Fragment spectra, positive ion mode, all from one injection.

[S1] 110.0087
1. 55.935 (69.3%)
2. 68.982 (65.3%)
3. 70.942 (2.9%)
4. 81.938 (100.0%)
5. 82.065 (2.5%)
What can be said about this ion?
Reads as inorganic or metal-containing ion. Confidence 0.80.

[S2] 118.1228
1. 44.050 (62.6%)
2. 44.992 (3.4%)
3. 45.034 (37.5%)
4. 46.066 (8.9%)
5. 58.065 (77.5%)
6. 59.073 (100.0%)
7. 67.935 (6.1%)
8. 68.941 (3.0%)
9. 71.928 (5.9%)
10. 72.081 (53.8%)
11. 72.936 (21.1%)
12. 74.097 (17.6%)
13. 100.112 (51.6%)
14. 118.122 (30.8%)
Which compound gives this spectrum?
[M+H]+ of C6H15NO, probably N,N-Diethylethanolamine, CCN(CC)CCO. Confidence 0.79.
Chance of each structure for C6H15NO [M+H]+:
79% N,N-Diethylethanolamine, CCN(CC)CCO
21% something else

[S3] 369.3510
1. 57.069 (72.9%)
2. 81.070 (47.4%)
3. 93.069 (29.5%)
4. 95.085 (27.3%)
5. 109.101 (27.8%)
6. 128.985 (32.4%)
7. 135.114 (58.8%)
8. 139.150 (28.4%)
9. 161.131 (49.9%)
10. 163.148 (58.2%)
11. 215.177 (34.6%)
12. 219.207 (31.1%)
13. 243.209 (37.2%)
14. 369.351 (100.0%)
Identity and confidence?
By mass alone: 163.148 C12H19+, 109.101 C8H13+, 95.085 C7H11+, 81.070 C6H9+, 57.069 C4H9+.

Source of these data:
Species: Homo sapiens
Mass spectrometer: 6545 Q-TOF LC/MS
Study design: The study tests how chromatographic conditions affect compound identification in untargeted metabolomics of human samples. HILIC and reversed-phase LC were compared while varying injection volume, sample dilution, gradient length and iterative acquisition.
Study: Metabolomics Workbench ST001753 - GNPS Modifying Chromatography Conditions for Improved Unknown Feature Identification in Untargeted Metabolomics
